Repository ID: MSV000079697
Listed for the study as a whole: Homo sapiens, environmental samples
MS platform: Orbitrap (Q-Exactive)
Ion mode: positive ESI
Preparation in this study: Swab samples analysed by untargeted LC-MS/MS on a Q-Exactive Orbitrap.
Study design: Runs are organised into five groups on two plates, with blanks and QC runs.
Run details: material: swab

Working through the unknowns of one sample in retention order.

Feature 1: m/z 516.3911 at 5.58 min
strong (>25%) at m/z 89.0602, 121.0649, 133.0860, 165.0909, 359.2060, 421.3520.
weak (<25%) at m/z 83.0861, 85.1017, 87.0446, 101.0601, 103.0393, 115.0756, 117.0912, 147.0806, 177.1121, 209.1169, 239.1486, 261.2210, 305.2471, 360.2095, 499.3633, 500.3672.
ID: [M+NH4]+ of C28H50O7; a weak lead is CCCCCCCCCCc1ccc(OCCOCCOCCOCCOCCOCCO)cc1 or something close to it. Estimated probability 0.52.
Peak formulas, by exact mass: 499.3633: C28H51O7+ (NH3 lost) | 421.3520: C23H49O6+ (C5H5NO lost) | 359.2060: C18H31O7+ | 261.2210: C18H29O+ | 239.1486: C10H23O6+ | 209.1169: C12H17O3+ | 165.0909: C10H13O2+ | 147.0806: C10H11O+ | 121.0649: C8H9O+ | 117.0912: C6H13O2+ | 115.0756: C6H11O2+ | 103.0393: C4H7O3+ | 101.0601: C5H9O2+ | 87.0446: C4H7O2+ | 85.1017: C6H13+ | 83.0861: C6H11+
Candidates for C28H50O7 [M+NH4]+, with the chance of each: CCCCCCCCCCc1ccc(OCCOCCOCCOCCOCCOCCO)cc1 0.30 | CCCCCCCC(C)(C)c1ccc(OCCOCCOCCOCCOCCOCCO)cc1 (in silico) 0.03 | other 0.67

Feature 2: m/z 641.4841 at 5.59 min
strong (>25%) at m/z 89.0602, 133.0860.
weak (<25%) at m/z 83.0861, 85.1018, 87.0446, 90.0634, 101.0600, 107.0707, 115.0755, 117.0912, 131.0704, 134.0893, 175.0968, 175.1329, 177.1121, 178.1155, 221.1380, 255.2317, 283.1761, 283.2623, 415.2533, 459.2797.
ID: [M+H]+ of C33H68O11; a weak lead is C13-Alcohol-10-ethoxylate, CCCCCCCCCCCCCOCCOCCOCCOCCOCCOCCOCCOCCOCCOCCO or something close to it. Likely class: Organooxygen compounds. Estimated probability 0.51.
Peak formulas, by exact mass: 255.2317: C16H31O2+ | 117.0912: C6H13O2+ | 89.0602: C4H9O2+ | 87.0446: C4H7O2+
Candidates for C33H68O11 [M+H]+, with the chance of each: C13-Alcohol-10-ethoxylate, CCCCCCCCCCCCCOCCOCCOCCOCCOCCOCCOCCOCCOCCOCCO 0.34 | CC(C)CCCCCCCCCCOCCOCCOCCOCCOCCOCCOCCOCCOCCOCCO 0.03 | other 0.63

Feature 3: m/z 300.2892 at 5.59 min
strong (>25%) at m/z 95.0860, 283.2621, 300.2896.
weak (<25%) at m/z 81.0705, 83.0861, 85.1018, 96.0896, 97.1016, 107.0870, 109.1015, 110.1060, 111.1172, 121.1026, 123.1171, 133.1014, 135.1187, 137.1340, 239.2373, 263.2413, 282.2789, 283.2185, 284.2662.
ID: Ion formula C18H38NO2+; adduct and structure open. Likely class: Organonitrogen compounds. Estimated probability 1.00.
Peak formulas, by exact mass: 300.2896: precursor | 282.2789: C18H36NO+ (H2O lost) | 239.2373: C16H31O+ (C2H7NO lost) | 123.1171: C9H15+ | 111.1172: C8H15+ | 109.1015: C8H13+ | 97.1016: C7H13+ | 95.0860: C7H11+ | 85.1018: C6H13+ | 83.0861: C6H11+ | 81.0705: C6H9+

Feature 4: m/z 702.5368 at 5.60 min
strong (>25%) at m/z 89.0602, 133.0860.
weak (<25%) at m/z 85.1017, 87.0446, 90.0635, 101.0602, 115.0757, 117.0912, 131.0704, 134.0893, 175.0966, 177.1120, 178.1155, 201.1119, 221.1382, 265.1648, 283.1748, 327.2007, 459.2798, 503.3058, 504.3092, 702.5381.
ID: Best ion formula, uncertain: C35H76NO12+. Estimated probability 0.58.
Peak formulas, by exact mass: 702.5381: precursor | 503.3058: C22H47O12+ | 221.1382: C10H21O5+ | 131.0704: C6H11O3+ | 117.0912: C6H13O2+ | 89.0602: C4H9O2+ | 87.0446: C4H7O2+ | 85.1017: C6H13+
Candidates for C35H72O12 [M+NH4]+, with the chance of each: CCCCCCCCCCCCCOCCOCCOCCOCCOCCOCCOCCOCCOCCOCCOCCO 0.41 | other 0.59

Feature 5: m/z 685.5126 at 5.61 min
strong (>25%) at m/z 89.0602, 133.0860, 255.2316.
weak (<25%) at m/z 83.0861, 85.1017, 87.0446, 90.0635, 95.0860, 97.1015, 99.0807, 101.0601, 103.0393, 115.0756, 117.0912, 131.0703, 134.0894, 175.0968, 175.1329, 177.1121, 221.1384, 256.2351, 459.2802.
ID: Fragments with one fitting formula: 131.0703 C6H11O3+, 117.0912 C6H13O2+, 115.0756 C6H11O2+, 101.0601 C5H9O2+, 89.0602 C4H9O2+, 87.0446 C4H7O2+, 85.1017 C6H13+. Commonly read as 89.0602 (polyethylene glycol unit), though other structures fit.

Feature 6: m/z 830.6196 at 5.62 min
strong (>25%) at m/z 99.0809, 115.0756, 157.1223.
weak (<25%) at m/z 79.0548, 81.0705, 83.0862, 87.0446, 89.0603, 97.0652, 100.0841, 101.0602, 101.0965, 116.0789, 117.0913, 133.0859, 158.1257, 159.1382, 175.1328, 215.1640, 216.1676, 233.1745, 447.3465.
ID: Best ion formula, uncertain: C42H88NO14+. Estimated probability 0.63.
Peak formulas, by exact mass: 215.1640: C12H23O3+ | 175.1328: C9H19O3+ | 157.1223: C9H17O2+ | 117.0913: C6H13O2+ | 115.0756: C6H11O2+ | 101.0965: C6H13O+ | 99.0809: C6H11O+ | 97.0652: C6H9O+ | 81.0705: C6H9+
Candidates for C42H84O14 [M+NH4]+, with the chance of each: C=CCOCC(C)OCC(C)OCC(C)OCC(C)OCC(C)OCC(C)OCC(C)OCC(C)OCC(C)OCC(C)OCC(C)OCC(C)OCC(C)O (in silico) 0.15 | other 0.85

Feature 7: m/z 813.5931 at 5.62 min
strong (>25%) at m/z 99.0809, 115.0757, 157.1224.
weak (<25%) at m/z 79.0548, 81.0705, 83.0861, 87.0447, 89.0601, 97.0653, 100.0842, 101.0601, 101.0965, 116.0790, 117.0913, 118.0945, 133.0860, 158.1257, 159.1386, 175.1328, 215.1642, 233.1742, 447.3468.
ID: Best ion formula, uncertain: C42H85O14+. Estimated probability 0.77.
Peak formulas, by exact mass: 215.1642: C12H23O3+ | 175.1328: C9H19O3+ | 157.1224: C9H17O2+ | 117.0913: C6H13O2+ | 115.0757: C6H11O2+ | 101.0965: C6H13O+ | 101.0601: C5H9O2+ | 99.0809: C6H11O+ | 97.0653: C6H9O+ | 87.0447: C4H7O2+ | 81.0705: C6H9+

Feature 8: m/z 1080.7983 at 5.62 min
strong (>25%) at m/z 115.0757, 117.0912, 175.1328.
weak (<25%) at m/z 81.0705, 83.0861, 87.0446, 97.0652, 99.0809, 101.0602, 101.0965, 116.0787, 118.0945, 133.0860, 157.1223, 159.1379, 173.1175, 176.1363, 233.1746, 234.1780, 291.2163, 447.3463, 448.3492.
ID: Tentatively CC(O)COC(C)COC(C)COC(C)COC(C)COC(C)COC(C)COC(C)COC(C)COC(C)COC(C)COC(C)COC(C)COC(C)COC(C)COC(C)COC(C)COC(C)CO (C54H110O19, [M+NH4]+). Likely class: Organooxygen compounds. Estimated probability 0.64.
Peak formulas, by exact mass: 233.1746: C12H25O4+ | 175.1328: C9H19O3+ | 157.1223: C9H17O2+ | 117.0912: C6H13O2+ | 115.0757: C6H11O2+ | 101.0965: C6H13O+ | 99.0809: C6H11O+ | 97.0652: C6H9O+ | 87.0446: C4H7O2+
Candidates for C54H110O19 [M+NH4]+, with the chance of each: CC(O)COC(C)COC(C)COC(C)COC(C)COC(C)COC(C)COC(C)COC(C)COC(C)COC(C)COC(C)COC(C)COC(C)COC(C)COC(C)COC(C)COC(C)CO 0.64 | other 0.36

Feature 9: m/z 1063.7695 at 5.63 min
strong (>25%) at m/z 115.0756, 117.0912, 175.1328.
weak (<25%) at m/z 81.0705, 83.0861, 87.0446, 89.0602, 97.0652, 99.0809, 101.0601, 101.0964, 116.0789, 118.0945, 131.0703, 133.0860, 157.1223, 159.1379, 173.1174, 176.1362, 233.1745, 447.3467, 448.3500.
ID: Tentatively CC(O)COC(C)COC(C)COC(C)COC(C)COC(C)COC(C)COC(C)COC(C)COC(C)COC(C)COC(C)COC(C)COC(C)COC(C)COC(C)COC(C)COC(C)CO (C54H110O19, [M+H]+). Likely class: Organooxygen compounds. Estimated probability 0.52.
Peak formulas, by exact mass: 447.3467: C28H47O4+ | 233.1745: C12H25O4+ | 175.1328: C9H19O3+ | 157.1223: C9H17O2+ | 131.0703: C6H11O3+ | 117.0912: C6H13O2+ | 115.0756: C6H11O2+ | 101.0964: C6H13O+ | 101.0601: C5H9O2+ | 99.0809: C6H11O+ | 97.0652: C6H9O+ | 87.0446: C4H7O2+
Candidates for C54H110O19 [M+H]+, with the chance of each: CC(O)COC(C)COC(C)COC(C)COC(C)COC(C)COC(C)COC(C)COC(C)COC(C)COC(C)COC(C)COC(C)COC(C)COC(C)COC(C)COC(C)COC(C)CO 0.52 | other 0.48

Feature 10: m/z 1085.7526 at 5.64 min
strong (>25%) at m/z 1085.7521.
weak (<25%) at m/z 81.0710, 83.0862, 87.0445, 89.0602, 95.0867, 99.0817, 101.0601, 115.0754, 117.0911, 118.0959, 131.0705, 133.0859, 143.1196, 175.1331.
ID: Best ion formula, uncertain: C54H110NaO19+. Estimated probability 0.54.
Peak formulas, by exact mass: 1085.7521: precursor | 175.1331: C9H19O3+ | 131.0705: C6H11O3+ | 117.0911: C6H13O2+ | 115.0754: C6H11O2+ | 101.0601: C5H9O2+ | 89.0602: C4H9O2+ | 87.0445: C4H7O2+ | 83.0862: C6H11+
Candidates for C54H110O19 [M+Na]+, with the chance of each: CC(O)COC(C)COC(C)COC(C)COC(C)COC(C)COC(C)COC(C)COC(C)COC(C)COC(C)COC(C)COC(C)COC(C)COC(C)COC(C)COC(C)COC(C)CO 0.23 | other 0.77

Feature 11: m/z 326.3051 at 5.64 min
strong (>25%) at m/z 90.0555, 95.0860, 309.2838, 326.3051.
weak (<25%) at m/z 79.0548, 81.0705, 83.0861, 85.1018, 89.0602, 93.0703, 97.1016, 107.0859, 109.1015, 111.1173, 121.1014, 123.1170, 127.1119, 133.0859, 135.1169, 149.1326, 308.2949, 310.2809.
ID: Tentatively the lipid NAE 18:1 (C20H39NO2, [M+H]+). Estimated probability 0.52.
Peak formulas, by exact mass: 326.3051: precursor | 308.2949: C20H38NO+ (H2O lost) | 149.1326: C11H17+ | 135.1169: C10H15+ | 127.1119: C8H15O+ | 123.1170: C9H15+ | 121.1014: C9H13+ | 111.1173: C8H15+ | 109.1015: C8H13+ | 107.0859: C8H11+ | 97.1016: C7H13+ | 95.0860: C7H11+ | 93.0703: C7H9+ | 90.0555: C3H8NO2+ | 85.1018: C6H13+ | 83.0861: C6H11+ | 81.0705: C6H9+ | 79.0548: C6H7+

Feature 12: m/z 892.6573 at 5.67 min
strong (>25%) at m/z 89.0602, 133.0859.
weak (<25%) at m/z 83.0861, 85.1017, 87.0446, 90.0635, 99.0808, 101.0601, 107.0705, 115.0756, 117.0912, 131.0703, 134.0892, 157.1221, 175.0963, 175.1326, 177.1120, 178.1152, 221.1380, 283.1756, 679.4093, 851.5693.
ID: [M+NH4]+ of C44H90O16; a weak lead is CCCCCCCCCCCCCCOCCOCCOCCOCCOCCOCCOCCOCCOCCOCCOCCOCCOCCOCCOCCO or something close to it. Estimated probability 0.52.
Peak formulas, by exact mass: 131.0703: C6H11O3+ | 117.0912: C6H13O2+ | 115.0756: C6H11O2+ | 101.0601: C5H9O2+ | 89.0602: C4H9O2+ | 87.0446: C4H7O2+
Candidates for C44H90O16 [M+NH4]+, with the chance of each: CCCCCCCCCCCCCCOCCOCCOCCOCCOCCOCCOCCOCCOCCOCCOCCOCCOCCOCCOCCO 0.33 | other 0.67

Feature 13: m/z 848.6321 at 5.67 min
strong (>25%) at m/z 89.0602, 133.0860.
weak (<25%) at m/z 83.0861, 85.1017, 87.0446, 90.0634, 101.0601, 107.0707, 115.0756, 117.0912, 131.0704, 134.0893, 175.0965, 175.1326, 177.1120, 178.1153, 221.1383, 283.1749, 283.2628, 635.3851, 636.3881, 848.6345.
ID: Best ion formula, uncertain: C42H90NO15+. Estimated probability 0.58.
Peak formulas, by exact mass: 848.6345: precursor | 635.3851: C28H59O15+ | 221.1383: C10H21O5+ | 131.0704: C6H11O3+ | 117.0912: C6H13O2+ | 101.0601: C5H9O2+ | 89.0602: C4H9O2+ | 87.0446: C4H7O2+
Candidates for C42H86O15 [M+NH4]+, with the chance of each: CCCCCCCCCCCCCCOCCOCCOCCOCCOCCOCCOCCOCCOCCOCCOCCOCCOCCOCCO 0.46 | other 0.54

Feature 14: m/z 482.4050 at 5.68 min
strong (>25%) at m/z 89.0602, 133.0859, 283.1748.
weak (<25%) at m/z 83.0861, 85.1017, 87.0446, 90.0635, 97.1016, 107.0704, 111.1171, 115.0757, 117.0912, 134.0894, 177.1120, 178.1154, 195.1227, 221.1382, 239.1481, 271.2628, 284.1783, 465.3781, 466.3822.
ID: Ion C25H56NO7+, likely [M+NH4]+ of C25H52O7; structure open. Likely class: Organooxygen compounds. Estimated probability 0.86.
Peak formulas, by exact mass: 465.3781: C25H53O7+ (NH3 lost) | 283.1748: C12H27O7+ | 117.0912: C6H13O2+ | 87.0446: C4H7O2+ | 85.1017: C6H13+
Candidates for C25H52O7 [M+NH4]+, with the chance of each: CCCCCCCCCCCCCOCCOCCOCCOCCOCCOCCO 0.27 | CCCCCCCCCCCC(C)OCCOCCOCCOCCOCCOCCO (in silico) 0.08 | other 0.65

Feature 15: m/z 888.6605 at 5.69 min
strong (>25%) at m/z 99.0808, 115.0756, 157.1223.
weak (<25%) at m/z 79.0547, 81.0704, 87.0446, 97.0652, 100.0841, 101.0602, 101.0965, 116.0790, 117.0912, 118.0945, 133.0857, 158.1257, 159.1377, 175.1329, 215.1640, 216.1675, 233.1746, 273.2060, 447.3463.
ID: Best ion formula, uncertain: C45H94NO15+. Another ion of the same compound would help confirm this. Estimated probability 0.64.
Peak formulas, by exact mass: 215.1640: C12H23O3+ | 175.1329: C9H19O3+ | 157.1223: C9H17O2+ | 117.0912: C6H13O2+ | 115.0756: C6H11O2+ | 101.0965: C6H13O+ | 99.0808: C6H11O+ | 97.0652: C6H9O+ | 81.0704: C6H9+

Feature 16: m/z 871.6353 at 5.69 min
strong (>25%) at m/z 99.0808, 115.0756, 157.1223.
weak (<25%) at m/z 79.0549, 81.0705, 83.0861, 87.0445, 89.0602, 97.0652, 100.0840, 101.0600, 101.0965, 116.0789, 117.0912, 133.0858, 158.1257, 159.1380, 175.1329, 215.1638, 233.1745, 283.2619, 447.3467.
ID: Fragments with one fitting formula: 117.0912 C6H13O2+, 115.0756 C6H11O2+, 101.0965 C6H13O+, 99.0808 C6H11O+, 97.0652 C6H9O+, 87.0445 C4H7O2+, 81.0705 C6H9+.

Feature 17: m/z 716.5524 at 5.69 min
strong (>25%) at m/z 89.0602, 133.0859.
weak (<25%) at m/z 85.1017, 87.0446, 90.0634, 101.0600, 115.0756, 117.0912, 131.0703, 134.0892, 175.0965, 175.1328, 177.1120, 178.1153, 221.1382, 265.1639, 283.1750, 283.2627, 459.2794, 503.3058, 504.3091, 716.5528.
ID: Ion C36H78NO12+, likely [M+NH4]+ of C36H74O12; structure open. Likely class: Organooxygen compounds. Estimated probability 0.77.
Peak formulas, by exact mass: 716.5528: precursor | 503.3058: C22H47O12+ | 283.2627: C18H35O2+ | 221.1382: C10H21O5+ | 131.0703: C6H11O3+ | 117.0912: C6H13O2+ | 89.0602: C4H9O2+ | 87.0446: C4H7O2+
Candidates for C36H74O12 [M+NH4]+, with the chance of each: CCCCCCCCCCCCCCOCCOCCOCCOCCOCCOCCOCCOCCOCCOCCOCCO 0.46 | other 0.54

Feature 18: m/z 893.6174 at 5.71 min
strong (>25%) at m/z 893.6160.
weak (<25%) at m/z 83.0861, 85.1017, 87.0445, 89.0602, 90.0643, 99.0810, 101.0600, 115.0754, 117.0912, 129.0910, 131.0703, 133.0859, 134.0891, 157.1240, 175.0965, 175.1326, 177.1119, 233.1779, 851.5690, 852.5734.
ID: Precursor loses C3H6 to 851.5690. Fragments with one fitting formula: 117.0912 C6H13O2+, 115.0754 C6H11O2+, 101.0600 C5H9O2+, 99.0810 C6H11O+, 89.0602 C4H9O2+, 87.0445 C4H7O2+, 85.1017 C6H13+, 83.0861 C6H11+. Commonly read as 89.0602 (polyethylene glycol unit), though other structures fit.

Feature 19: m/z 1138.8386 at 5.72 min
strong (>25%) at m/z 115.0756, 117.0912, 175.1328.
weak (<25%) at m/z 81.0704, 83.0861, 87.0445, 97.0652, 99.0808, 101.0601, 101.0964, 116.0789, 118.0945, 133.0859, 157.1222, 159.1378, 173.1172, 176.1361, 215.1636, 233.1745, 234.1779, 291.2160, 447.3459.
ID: Tentatively CC(O)COC(C)COC(C)COC(C)COC(C)COC(C)COC(C)COC(C)COC(C)COC(C)COC(C)COC(C)COC(C)COC(C)COC(C)COC(C)COC(C)COC(C)COC(C)CO (C57H116O20, [M+NH4]+). Estimated probability 0.62.
Peak formulas, by exact mass: 233.1745: C12H25O4+ | 175.1328: C9H19O3+ | 157.1222: C9H17O2+ | 117.0912: C6H13O2+ | 115.0756: C6H11O2+ | 101.0964: C6H13O+ | 99.0808: C6H11O+ | 97.0652: C6H9O+ | 87.0445: C4H7O2+
Candidates for C57H116O20 [M+NH4]+, with the chance of each: CC(O)COC(C)COC(C)COC(C)COC(C)COC(C)COC(C)COC(C)COC(C)COC(C)COC(C)COC(C)COC(C)COC(C)COC(C)COC(C)COC(C)COC(C)COC(C)CO 0.62 | other 0.38

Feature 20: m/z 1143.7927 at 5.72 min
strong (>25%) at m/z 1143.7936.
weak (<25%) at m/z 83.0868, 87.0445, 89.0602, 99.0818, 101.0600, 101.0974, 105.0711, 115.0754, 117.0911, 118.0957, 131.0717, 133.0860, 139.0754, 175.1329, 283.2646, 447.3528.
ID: Tentatively CC(O)COC(C)COC(C)COC(C)COC(C)COC(C)COC(C)COC(C)COC(C)COC(C)COC(C)COC(C)COC(C)COC(C)COC(C)COC(C)COC(C)COC(C)COC(C)CO (C57H116O20, [M+Na]+). Another ion of the same compound would help confirm this. Estimated probability 0.57.
Peak formulas, by exact mass: 1143.7936: precursor | 283.2646: C18H35O2+ | 175.1329: C9H19O3+ | 139.0754: C8H11O2+ | 117.0911: C6H13O2+ | 115.0754: C6H11O2+ | 101.0600: C5H9O2+ | 89.0602: C4H9O2+ | 87.0445: C4H7O2+

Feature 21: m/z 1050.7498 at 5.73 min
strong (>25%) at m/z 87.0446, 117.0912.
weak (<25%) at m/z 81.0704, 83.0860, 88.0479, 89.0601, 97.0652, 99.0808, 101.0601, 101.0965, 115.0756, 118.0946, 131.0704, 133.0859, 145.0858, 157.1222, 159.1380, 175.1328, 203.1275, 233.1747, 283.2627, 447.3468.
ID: Best ion formula, uncertain: C52H108NO19+. Another ion of the same compound would help confirm this. Estimated probability 0.59.
Peak formulas, by exact mass: 283.2627: C18H35O2+ | 233.1747: C12H25O4+ | 175.1328: C9H19O3+ | 157.1222: C9H17O2+ | 117.0912: C6H13O2+ | 115.0756: C6H11O2+ | 101.0965: C6H13O+ | 101.0601: C5H9O2+ | 99.0808: C6H11O+ | 89.0601: C4H9O2+ | 87.0446: C4H7O2+

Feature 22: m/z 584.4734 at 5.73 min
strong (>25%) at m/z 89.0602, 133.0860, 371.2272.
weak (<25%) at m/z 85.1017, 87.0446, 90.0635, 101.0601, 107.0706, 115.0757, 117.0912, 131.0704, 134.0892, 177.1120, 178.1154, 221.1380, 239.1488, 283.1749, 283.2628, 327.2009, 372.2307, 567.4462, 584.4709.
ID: [M+NH4]+ of C30H62O9; a weak lead is CCCCCCCCCCCCCCOCCOCCOCCOCCOCCOCCOCCOCCO or something close to it. Likely class: Organooxygen compounds. Estimated probability 0.59.
Peak formulas, by exact mass: 584.4709: precursor | 371.2272: C16H35O9+ | 283.2628: C18H35O2+ | 89.0602: C4H9O2+ | 87.0446: C4H7O2+
Candidates for C30H62O9 [M+NH4]+, with the chance of each: CCCCCCCCCCCCCCOCCOCCOCCOCCOCCOCCOCCOCCO 0.59 | other 0.41
